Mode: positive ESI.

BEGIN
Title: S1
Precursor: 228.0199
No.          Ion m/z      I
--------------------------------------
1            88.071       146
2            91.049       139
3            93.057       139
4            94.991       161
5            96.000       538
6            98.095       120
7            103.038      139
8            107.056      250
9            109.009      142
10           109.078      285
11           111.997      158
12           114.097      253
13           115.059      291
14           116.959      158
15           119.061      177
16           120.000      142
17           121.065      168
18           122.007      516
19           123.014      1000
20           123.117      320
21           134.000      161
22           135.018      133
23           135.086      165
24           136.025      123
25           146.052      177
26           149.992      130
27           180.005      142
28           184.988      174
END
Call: No confident formula. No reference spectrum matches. Eluted at 12.9 min.

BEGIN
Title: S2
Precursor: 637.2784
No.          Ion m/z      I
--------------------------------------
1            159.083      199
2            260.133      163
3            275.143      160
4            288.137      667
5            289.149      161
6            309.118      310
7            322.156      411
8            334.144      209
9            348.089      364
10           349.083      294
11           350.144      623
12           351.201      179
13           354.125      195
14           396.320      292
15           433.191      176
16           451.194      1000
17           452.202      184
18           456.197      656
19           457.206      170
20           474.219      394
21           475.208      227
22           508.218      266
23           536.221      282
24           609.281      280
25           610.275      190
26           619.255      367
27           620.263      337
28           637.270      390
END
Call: Mass differences fit CO to 609.281. Formula candidates: C34H41N2O10+, score 0.27. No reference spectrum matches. Eluted at 12.9 min.

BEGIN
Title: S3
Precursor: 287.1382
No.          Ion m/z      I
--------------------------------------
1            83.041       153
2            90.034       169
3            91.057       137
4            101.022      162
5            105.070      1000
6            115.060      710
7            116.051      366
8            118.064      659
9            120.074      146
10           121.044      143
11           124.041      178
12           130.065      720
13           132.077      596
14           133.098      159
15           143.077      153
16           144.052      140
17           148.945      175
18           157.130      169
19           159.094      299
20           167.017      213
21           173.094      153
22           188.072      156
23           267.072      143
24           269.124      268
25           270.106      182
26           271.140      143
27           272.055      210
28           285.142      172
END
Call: Ion C16H19N2O3+, likely [M+H]+ of C16H18N2O3; structure open. Eluted at 12.9 min.

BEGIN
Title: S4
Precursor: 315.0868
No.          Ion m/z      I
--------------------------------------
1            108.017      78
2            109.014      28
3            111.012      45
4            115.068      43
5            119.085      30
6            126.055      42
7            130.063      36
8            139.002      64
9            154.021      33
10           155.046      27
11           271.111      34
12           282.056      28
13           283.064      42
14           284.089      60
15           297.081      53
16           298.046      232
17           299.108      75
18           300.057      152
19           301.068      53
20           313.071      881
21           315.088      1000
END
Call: Tentative composition C17H15O6+. Eluted at 13.0 min.

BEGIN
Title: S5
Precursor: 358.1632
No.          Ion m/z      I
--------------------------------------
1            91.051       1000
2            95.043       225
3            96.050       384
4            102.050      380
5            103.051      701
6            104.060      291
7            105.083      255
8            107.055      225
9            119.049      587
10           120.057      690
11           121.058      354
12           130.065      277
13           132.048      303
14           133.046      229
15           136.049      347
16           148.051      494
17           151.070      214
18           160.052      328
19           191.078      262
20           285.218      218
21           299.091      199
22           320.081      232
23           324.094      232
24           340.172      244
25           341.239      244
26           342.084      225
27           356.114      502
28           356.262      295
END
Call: Mass differences fit C3H9N to 299.091. No confident formula. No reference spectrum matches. Eluted at 13.1 min.

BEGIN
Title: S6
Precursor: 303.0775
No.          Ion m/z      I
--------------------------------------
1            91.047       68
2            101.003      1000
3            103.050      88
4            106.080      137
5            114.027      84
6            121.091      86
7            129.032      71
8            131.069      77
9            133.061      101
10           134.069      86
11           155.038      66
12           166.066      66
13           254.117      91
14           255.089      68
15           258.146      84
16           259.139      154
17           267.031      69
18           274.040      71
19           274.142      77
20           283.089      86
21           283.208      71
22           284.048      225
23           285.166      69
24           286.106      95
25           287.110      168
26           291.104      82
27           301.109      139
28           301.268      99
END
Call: Formula candidates: C15H12FN2O4+, score 0.14. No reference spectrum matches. Eluted at 13.4 min.

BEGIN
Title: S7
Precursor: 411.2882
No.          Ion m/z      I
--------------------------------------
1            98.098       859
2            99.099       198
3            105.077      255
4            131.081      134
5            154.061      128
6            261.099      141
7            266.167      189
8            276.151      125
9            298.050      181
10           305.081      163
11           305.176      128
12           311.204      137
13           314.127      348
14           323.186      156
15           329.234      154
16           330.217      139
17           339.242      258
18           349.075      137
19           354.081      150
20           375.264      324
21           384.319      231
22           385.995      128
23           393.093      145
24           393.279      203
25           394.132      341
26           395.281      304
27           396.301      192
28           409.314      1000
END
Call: Mass differences fit H2O to 393.279, 2 H2O to 375.264. No confident formula. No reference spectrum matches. Eluted at 13.4 min.

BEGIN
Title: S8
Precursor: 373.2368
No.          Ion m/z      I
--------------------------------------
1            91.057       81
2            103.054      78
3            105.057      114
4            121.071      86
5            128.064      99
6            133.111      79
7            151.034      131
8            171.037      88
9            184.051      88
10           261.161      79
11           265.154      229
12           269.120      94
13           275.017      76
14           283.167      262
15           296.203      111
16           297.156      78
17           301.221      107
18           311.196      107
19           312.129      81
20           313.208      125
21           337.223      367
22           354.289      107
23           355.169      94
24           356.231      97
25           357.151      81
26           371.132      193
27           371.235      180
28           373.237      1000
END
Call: Tentative composition C23H33O4+. A better scan would help confirm this. Eluted at 13.4 min.

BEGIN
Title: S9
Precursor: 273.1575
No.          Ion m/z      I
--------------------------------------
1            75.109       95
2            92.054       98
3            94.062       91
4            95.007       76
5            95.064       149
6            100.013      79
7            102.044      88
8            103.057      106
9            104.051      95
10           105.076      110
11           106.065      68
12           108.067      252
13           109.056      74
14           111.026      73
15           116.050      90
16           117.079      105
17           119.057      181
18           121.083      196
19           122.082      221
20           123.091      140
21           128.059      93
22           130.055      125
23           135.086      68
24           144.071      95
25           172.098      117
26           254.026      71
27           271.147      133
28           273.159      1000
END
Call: Tentative composition C16H21N2O2+. A better scan would help confirm this. Eluted at 13.4 min.

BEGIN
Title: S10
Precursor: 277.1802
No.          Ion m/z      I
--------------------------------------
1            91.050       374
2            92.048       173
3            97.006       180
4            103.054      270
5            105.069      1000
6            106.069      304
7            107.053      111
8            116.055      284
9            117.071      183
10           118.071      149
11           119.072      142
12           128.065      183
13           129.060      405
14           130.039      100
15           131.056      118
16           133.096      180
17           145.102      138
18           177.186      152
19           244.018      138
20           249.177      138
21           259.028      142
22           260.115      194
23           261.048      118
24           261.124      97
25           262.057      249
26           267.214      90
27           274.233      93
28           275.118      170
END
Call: Tentative composition C17H25O3+. Some main peaks are unassigned, so the spectrum may be mixed. Eluted at 13.5 min.

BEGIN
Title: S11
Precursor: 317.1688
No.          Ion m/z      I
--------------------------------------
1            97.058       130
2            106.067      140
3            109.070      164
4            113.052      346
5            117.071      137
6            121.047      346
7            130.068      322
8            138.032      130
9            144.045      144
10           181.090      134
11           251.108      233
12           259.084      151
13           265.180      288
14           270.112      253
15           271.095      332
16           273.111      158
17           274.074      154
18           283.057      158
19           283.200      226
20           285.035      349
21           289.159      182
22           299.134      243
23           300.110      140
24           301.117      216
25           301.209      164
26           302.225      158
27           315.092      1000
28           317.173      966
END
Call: Tentative composition C17H26NaO4+. Another ion of the same compound would help confirm this. Some main peaks are unassigned, so the spectrum may be mixed. Eluted at 13.5 min.

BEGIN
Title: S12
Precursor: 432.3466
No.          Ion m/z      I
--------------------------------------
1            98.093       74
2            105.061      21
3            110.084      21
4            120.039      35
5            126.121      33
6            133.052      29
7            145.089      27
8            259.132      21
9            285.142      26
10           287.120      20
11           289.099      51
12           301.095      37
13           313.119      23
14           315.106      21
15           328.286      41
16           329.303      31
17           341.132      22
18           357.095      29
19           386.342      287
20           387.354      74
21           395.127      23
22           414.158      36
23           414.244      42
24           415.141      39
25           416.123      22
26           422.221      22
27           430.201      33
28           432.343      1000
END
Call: Tentative composition C27H46NO3+. Eluted at 13.5 min.

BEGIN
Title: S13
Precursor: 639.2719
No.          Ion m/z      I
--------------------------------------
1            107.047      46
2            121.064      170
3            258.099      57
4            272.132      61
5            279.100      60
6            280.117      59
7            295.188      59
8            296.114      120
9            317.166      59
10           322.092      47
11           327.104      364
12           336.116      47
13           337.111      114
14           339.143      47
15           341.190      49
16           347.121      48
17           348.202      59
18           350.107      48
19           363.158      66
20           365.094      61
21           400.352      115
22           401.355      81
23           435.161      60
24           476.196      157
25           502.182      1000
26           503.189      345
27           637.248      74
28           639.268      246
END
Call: Tentative composition C37H39N2O8+. Confidence 0.54. Eluted at 13.5 min.
Peak assignments: 639.268 = C37H39N2O8+ precursor; 502.182 = C29H28NO7+; 476.196 = C35H26NO+; 435.161 = C29H23O4+; 363.158 = C23H23O4+; 347.121 = C17H19N2O6+; 339.143 = C17H23O7+; 322.092 = C15H16NO7+; 280.117 = C14H18NO5+; 279.100 = C18H15O3+; 272.132 = C9H22NO8+; 121.064 = C8H9O+

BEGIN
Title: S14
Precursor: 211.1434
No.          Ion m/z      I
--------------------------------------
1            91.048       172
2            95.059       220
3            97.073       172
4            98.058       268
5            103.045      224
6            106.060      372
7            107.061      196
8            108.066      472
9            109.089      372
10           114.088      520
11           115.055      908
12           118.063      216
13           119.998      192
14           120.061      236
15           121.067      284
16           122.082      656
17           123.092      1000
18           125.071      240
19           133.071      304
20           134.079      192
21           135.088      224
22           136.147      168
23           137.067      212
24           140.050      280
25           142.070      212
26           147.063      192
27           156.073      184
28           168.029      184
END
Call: By mass alone: 123.092 C7H11N2+. Formula candidates: C11H19N2O2+, score 0.24. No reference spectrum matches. Eluted at 13.5 min.

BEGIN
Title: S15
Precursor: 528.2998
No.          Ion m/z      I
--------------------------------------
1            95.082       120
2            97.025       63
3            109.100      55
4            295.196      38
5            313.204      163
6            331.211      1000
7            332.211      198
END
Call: [M+NH4]+ of C23H42O12; a weak lead is CC(C)CCCCCCCC(=O)OCC1OC(OC2OC(CO)C(O)C(O)C2O)C(O)C(O)C1O or something close to it. Class: Saccharolipids. Confidence 0.57. Eluted at 13.8 min.
Chance of each structure for C23H42O12 [M+NH4]+: 43% CC(C)CCCCCCCC(=O)OCC1OC(OC2OC(CO)C(O)C(O)C2O)C(O)C(O)C1O; 57% none of these
Peak assignments: 331.211 = C17H31O6+; 109.100 = C8H13+

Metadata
Species: Bacteria (unidentified marine isolate)
MS platform: micrOTOF-Q II
This injection: extract: ethyl acetate; material: bacterial culture extract; medium: A1 liquid medium; method: C18 reverse phase, ESI positive, micrOTOF-Q II; insecticidal activity class: C
Title: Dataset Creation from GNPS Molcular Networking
